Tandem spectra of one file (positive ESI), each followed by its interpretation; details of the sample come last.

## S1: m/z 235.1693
MZ 57.0706 INT 0.38 [C4H9+ (piece *C(C)(C)C)]
MZ 123.0443 INT 0.02 [C7H7O2+]
MZ 179.1066 INT 0.36 [C11H15O2+ (piece *c1cc(C=O)cc(C(C)(C)C)c1O)]
MZ 235.1691 INT 1.00 [precursor]
Annotation: [M+H]+ of C15H22O2, probably 3,5-Ditert-butyl-4-hydroxybenzaldehyde, CC(C)(C)c1cc(C=O)cc(C(C)(C)C)c1O. Estimated probability 0.88. Retention time: 10.0 min.
Chance of each structure for C15H22O2 [M+H]+: 3,5-Ditert-butyl-4-hydroxybenzaldehyde, CC(C)(C)c1cc(C=O)cc(C(C)(C)C)c1O 88%; 3,5-Di-tert-butylsalicylaldehyde, CC(C)(C)c1cc(C=O)c(O)c(C(C)(C)C)c1 6%; none of these 6%

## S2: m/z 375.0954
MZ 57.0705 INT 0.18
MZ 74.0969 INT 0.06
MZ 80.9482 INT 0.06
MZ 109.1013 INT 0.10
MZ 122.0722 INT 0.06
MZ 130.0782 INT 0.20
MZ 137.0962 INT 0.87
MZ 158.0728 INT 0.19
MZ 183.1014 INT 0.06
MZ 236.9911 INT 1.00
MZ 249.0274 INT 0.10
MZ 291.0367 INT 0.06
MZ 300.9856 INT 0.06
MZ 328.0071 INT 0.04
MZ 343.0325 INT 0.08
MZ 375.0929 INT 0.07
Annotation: Tentative formulas, best first: C20H24BrO2+, score 0.44. By mass alone: 137.0962 C9H13O+, 109.1013 C8H13+, 74.0969 C4H12N+, 57.0705 C4H9+. Retention time: 10.0 min.

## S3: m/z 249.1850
MZ 57.0706 INT 0.40 [C4H9+ (piece *C(C)(C)C)]
MZ 95.0857 INT 0.04 [C7H11+]
MZ 119.0856 INT 0.04 [C9H11+]
MZ 133.1008 INT 0.04 [C10H13+]
MZ 137.0598 INT 0.13 [C8H9O2+]
MZ 193.1223 INT 0.90 [C12H17O2+ (piece *c1cc(C(C)=O)cc(C(C)(C)C)c1O)]
MZ 217.1216 INT 0.04
MZ 249.1851 INT 1.00 [precursor]
Annotation: [M+H]+ of C16H24O2, probably 3',5'-Bis(tert-butyl)-4'-hydroxyacetophenone, CC(=O)c1cc(C(C)(C)C)c(O)c(C(C)(C)C)c1. Estimated probability 0.75. Retention time: 10.0 min.
Chance of each structure for C16H24O2 [M+H]+: 3',5'-Bis(tert-butyl)-4'-hydroxyacetophenone, CC(=O)c1cc(C(C)(C)C)c(O)c(C(C)(C)C)c1 75%; 1-(3,5-ditert-butyl-2-hydroxyphenyl)ethanone, CC(=O)c1cc(C(C)(C)C)cc(C(C)(C)C)c1O 3%; 7-tert-butyl-2,2,8-trimethyl-3,4-dihydrochromen-6-ol, Cc1c2c(cc(O)c1C(C)(C)C)CCC(C)(C)O2 3%; none of these 19%

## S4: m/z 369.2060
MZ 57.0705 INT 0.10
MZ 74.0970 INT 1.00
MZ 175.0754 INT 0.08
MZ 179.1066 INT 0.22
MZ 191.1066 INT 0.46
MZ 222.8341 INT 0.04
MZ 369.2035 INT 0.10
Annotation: By mass alone: 74.0970 C4H12N+, 57.0705 C4H9+. Retention time: 10.0 min.

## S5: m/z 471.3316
MZ 57.0706 INT 0.91 [C4H9+ (piece *C(C)(C)C)]
MZ 59.0498 INT 0.04 [C3H7O+]
MZ 74.0968 INT 0.09
MZ 87.0446 INT 0.08 [C4H7O2+]
MZ 89.0601 INT 1.00
MZ 93.0701 INT 0.10 [C7H9+]
MZ 121.0649 INT 0.66 [C8H9O+]
MZ 133.0859 INT 0.41
MZ 135.0807 INT 0.05 [C9H11O+]
MZ 147.0802 INT 0.12 [C10H11O+]
MZ 149.0956 INT 0.05 [C10H13O+]
MZ 165.0909 INT 0.28 [C10H13O2+]
MZ 177.1115 INT 0.04
MZ 209.1169 INT 0.11
MZ 233.1898 INT 0.29 [C16H25O+ (piece *CCOc1ccc(C(C)(C)CC(C)(C)C)cc1)]
MZ 277.2163 INT 0.23 [C18H29O2+ (piece *CCOCCOc1ccc(C(C)(C)CC(C)(C)C)cc1)]
MZ 318.7944 INT 0.04
MZ 471.3291 INT 0.05 [precursor]
Annotation: [M+H]+ of C26H46O7, probably CC(C)(C)CC(C)(C)c1ccc(OCCOCCOCCOCCOCCOCCO)cc1. Likely class: Benzene and substituted derivatives. Estimated probability 0.77. Retention time: 10.0 min.
Chance of each structure for C26H46O7 [M+H]+: CC(C)(C)CC(C)(C)c1ccc(OCCOCCOCCOCCOCCOCCO)cc1 77%; none of these 23%

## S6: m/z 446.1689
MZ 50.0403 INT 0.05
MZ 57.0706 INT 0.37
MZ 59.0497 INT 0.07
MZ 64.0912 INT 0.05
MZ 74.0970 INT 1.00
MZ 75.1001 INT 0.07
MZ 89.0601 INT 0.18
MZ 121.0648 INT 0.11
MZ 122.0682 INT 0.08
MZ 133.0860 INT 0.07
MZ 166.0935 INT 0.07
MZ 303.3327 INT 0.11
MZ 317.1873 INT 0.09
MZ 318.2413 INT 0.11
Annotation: By mass alone: 133.0860 C6H13O3+, 121.0648 C8H9O+, 89.0601 C4H9O2+, 74.0970 C4H12N+, 59.0497 C3H7O+. Often a marker: 89.0601 (polyethylene glycol unit); isomers are possible. Retention time: 10.0 min.

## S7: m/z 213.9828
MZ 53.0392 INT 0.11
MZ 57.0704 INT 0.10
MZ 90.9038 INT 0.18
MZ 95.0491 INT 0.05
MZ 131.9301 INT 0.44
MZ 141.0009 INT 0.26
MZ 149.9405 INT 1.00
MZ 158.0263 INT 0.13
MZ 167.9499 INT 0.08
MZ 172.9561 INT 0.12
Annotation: Reads as inorganic or metal-containing ion. A better scan would help confirm this. Estimated probability 0.78. Retention time: 10.1 min.

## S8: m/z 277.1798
MZ 57.0706 INT 0.23 [C4H9+]
MZ 179.1068 INT 0.21 [C11H15O2+ (C6H10O lost)]
MZ 235.1691 INT 1.00 [C15H23O2+ (C2H2O lost)]
MZ 277.1804 INT 0.53 [precursor]
Annotation: Tentatively (2,6-ditert-butyl-4-formylphenyl) acetate, CC(=O)Oc1c(C(C)(C)C)cc(C=O)cc1C(C)(C)C or a related isomer (C17H24O3, [M+H]+). Estimated probability 0.51. Retention time: 10.1 min.
Chance of each structure for C17H24O3 [M+H]+: (2,6-ditert-butyl-4-formylphenyl) acetate, CC(=O)Oc1c(C(C)(C)C)cc(C=O)cc1C(C)(C)C 38%; (2,4-ditert-butyl-6-formylphenyl) acetate, CC(=O)Oc1c(C=O)cc(C(C)(C)C)cc1C(C)(C)C 5%; (3,6-ditert-butyl-2-formylphenyl) acetate, CC(=O)Oc1c(C(C)(C)C)ccc(C(C)(C)C)c1C=O 3%; CC(=O)OC=C1C=C(C(C)(C)C)C(=O)C(C(C)(C)C)=C1 3%; none of these 51%

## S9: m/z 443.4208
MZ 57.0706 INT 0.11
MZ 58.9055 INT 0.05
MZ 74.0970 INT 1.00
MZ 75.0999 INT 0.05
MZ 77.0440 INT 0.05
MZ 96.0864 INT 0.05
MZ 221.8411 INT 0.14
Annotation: Tentative formulas, best first: C26H55N2O3+, score 0.30. By mass alone: 74.0970 C4H12N+. Retention time: 10.1 min.

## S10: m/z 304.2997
MZ 57.0705 INT 0.07 [C4H9+]
MZ 58.0658 INT 0.15 [C3H8N+]
MZ 80.0500 INT 0.29 [C5H6N+]
MZ 91.0547 INT 0.31 [C7H7+]
MZ 101.8612 INT 0.02
MZ 194.0089 INT 0.02
MZ 212.2375 INT 0.15 [C14H30N+ (C7H8 lost)]
MZ 218.7595 INT 0.13
MZ 304.2997 INT 1.00 [precursor]
Annotation: Tentatively Benzododecinium, CCCCCCCCCCCC[N+](C)(C)Cc1ccccc1 or a related isomer (C21H38N, [M]+). Estimated probability 0.69. Retention time: 10.1 min.
Chance of each structure for C21H38N [M]+: Benzododecinium, CCCCCCCCCCCC[N+](C)(C)Cc1ccccc1 69%; Cetylpyridinium, CCCCCCCCCCCCCCCC[n+]1ccccc1 6%; none of these 25%

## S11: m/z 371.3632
MZ 57.0706 INT 0.20 [C4H9+]
MZ 67.0548 INT 0.08 [C5H7+]
MZ 69.0704 INT 0.05 [C5H9+]
MZ 73.0472 INT 0.13
MZ 74.0970 INT 1.00 [C4H12N+]
MZ 75.1000 INT 0.04
MZ 81.0705 INT 0.10 [C6H9+]
MZ 91.0576 INT 0.14
MZ 95.0863 INT 0.09 [C7H11+]
MZ 111.0450 INT 0.04 [C6H7O2+]
MZ 128.0268 INT 0.04
MZ 219.2697 INT 0.04
MZ 219.8624 INT 0.19
MZ 285.0086 INT 0.08
MZ 303.3318 INT 0.07
Annotation: Tentative composition C22H47N2O2+. Estimated probability 0.86. Retention time: 10.1 min.

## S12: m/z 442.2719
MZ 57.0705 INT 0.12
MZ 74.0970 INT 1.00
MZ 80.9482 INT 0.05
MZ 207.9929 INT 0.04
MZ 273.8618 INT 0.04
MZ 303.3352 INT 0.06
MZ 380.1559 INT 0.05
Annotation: Tentative formulas, best first: C23H41NO5P+, score 0.43. By mass alone: 74.0970 C4H12N+, 57.0705 C4H9+. Retention time: 10.1 min.

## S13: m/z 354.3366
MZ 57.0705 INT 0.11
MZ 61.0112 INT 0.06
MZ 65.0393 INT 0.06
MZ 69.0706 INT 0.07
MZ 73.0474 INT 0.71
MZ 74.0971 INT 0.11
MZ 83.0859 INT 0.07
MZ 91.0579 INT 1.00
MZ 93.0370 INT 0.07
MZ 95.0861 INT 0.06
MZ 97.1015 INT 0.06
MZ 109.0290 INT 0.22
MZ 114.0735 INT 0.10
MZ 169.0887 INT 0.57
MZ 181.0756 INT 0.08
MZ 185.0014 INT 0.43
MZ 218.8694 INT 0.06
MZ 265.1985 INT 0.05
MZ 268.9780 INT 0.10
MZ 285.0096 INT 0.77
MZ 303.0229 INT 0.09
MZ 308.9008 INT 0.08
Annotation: Tentative composition C22H44NO2+. Some main peaks are unassigned, so the spectrum may be mixed. Retention time: 10.2 min.

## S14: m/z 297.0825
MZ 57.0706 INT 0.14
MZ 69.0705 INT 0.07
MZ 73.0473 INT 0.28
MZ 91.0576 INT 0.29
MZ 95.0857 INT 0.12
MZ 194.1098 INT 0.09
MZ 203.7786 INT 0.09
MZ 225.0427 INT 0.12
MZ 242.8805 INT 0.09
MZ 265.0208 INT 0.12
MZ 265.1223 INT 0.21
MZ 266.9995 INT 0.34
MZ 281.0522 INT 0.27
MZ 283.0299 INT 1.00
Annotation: By mass alone: 95.0857 C7H11+, 69.0705 C5H9+. Retention time: 10.2 min.

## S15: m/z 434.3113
MZ 57.0705 INT 0.11 [C4H9+]
MZ 74.0970 INT 1.00 [C4H12N+]
MZ 80.9483 INT 0.05
MZ 82.9452 INT 0.04
MZ 201.8550 INT 0.05
MZ 260.1914 INT 0.04
MZ 303.3271 INT 0.11
MZ 422.1119 INT 0.04
Annotation: Tentative composition C22H44NO7+. A better scan would help confirm this. Estimated probability 0.88. Retention time: 10.2 min.
Chance of each structure for C22H43NO7 [M+H]+: CCCCCCCCCCC(C(=O)NCCCC)C1(O)OC(CO)C(O)C(O)C1O 11%; none of these 89%

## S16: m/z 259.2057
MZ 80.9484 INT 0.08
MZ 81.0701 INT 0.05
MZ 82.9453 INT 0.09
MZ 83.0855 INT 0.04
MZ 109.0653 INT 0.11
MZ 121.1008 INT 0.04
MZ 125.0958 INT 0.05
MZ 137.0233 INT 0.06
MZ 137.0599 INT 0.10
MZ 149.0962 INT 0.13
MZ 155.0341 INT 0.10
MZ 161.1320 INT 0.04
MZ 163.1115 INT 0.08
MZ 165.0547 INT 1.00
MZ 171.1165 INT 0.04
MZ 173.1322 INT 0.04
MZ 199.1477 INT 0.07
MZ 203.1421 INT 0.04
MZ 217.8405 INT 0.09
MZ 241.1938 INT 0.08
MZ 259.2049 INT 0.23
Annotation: The ion is C18H27O+. A better scan would help confirm this. Some main peaks are unassigned, so the spectrum may be mixed. Retention time: 10.2 min.

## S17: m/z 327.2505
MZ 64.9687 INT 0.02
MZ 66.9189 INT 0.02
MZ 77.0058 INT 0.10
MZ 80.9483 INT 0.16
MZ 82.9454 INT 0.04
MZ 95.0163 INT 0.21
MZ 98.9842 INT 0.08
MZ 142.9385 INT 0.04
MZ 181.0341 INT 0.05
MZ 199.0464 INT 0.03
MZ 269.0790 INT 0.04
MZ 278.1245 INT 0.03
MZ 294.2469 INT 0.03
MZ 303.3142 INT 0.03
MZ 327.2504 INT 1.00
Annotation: The ion is C17H36NaO4+. This ion alone may not settle the call. Retention time: 10.2 min.

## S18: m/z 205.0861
MZ 57.0706 INT 0.11 [C4H9+ (piece *CCCC)]
MZ 113.9639 INT 0.21
MZ 121.0293 INT 0.05 [C7H5O2+ (piece *c1ccccc1C(=O)O)]
MZ 121.1016 INT 0.07 [C9H13+ (C3O3 lost)]
MZ 123.0807 INT 0.11 [C8H11O+ (C4H2O2 lost)]
MZ 131.9743 INT 0.11
MZ 149.0234 INT 1.00 [C8H5O3+ (piece *C(=O)c1ccccc1C(=O)O)]
MZ 149.1326 INT 0.06
MZ 154.9907 INT 0.05
Annotation: [M+H-H2O]+ of C12H14O4, probably Monobutyl phthalate, CCCCOC(=O)c1ccccc1C(=O)O. Likely class: Benzene and substituted derivatives. Estimated probability 0.72. Retention time: 10.3 min.
Chance of each structure for C12H14O4 [M+H-H2O]+: Monobutyl phthalate, CCCCOC(=O)c1ccccc1C(=O)O 72%; none of these 28%

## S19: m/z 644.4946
MZ 74.0970 INT 0.11
MZ 87.0445 INT 0.07 [C4H7O2+]
MZ 89.0602 INT 1.00 [C4H9O2+]
MZ 133.0860 INT 0.51 [C6H13O3+]
MZ 177.1126 INT 0.12 [C8H17O4+]
Annotation: Tentatively CCCCCCCCCCCCOCCOCCOCCOCCOCCOCCOCCOCCOCCOCCO or a related isomer (C32H66O11, [M+NH4]+). Likely class: Organooxygen compounds. Estimated probability 0.64. Retention time: 10.3 min.
Chance of each structure for C32H66O11 [M+NH4]+: CCCCCCCCCCCCOCCOCCOCCOCCOCCOCCOCCOCCOCCOCCO 64%; none of these 36%

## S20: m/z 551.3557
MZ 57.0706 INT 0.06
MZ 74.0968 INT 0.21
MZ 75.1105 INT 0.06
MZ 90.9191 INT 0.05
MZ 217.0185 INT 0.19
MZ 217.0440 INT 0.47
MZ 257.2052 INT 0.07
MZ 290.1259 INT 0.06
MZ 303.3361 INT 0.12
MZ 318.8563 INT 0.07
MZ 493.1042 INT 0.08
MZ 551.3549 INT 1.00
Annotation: Tentative composition C29H52NaO8+. This ion alone may not settle the call. Retention time: 10.3 min.

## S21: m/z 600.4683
MZ 74.0969 INT 0.05
MZ 87.0447 INT 0.06 [C4H7O2+]
MZ 89.0602 INT 1.00 [C4H9O2+]
MZ 133.0860 INT 0.45 [C6H13O3+]
MZ 177.1120 INT 0.11 [C8H17O4+]
MZ 217.2087 INT 0.05
Annotation: Likely Polidocanol, CCCCCCCCCCCCOCCOCCOCCOCCOCCOCCOCCOCCOCCO or a close isomer (C30H62O10, [M+NH4]+). Likely class: Organooxygen compounds. Estimated probability 0.88. Retention time: 10.3 min.
Chance of each structure for C30H62O10 [M+NH4]+: Polidocanol, CCCCCCCCCCCCOCCOCCOCCOCCOCCOCCOCCOCCOCCO 88%; none of these 12%

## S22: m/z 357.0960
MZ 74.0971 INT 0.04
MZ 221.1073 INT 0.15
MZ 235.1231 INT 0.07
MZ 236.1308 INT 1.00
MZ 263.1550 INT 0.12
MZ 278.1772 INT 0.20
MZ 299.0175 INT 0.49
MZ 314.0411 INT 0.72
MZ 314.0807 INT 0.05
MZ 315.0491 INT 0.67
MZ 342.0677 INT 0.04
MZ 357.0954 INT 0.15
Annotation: Tentative composition C19H22BrN2+. Retention time: 10.4 min.

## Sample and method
Source given for the study: environmental samples
Acquired on: Q Exactive
Preparation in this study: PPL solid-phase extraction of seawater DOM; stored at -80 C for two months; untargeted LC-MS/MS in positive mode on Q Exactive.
Sample metadata: material: seawater dissolved organic matter (PPL extract); setting: CTD cast seawater; method: LC-MS/MS positive mode, Q Exactive
Study: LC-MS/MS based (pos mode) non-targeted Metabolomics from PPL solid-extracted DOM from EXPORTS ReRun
Keywords: dom, EXPORTS, Marine Metabolomics
Repository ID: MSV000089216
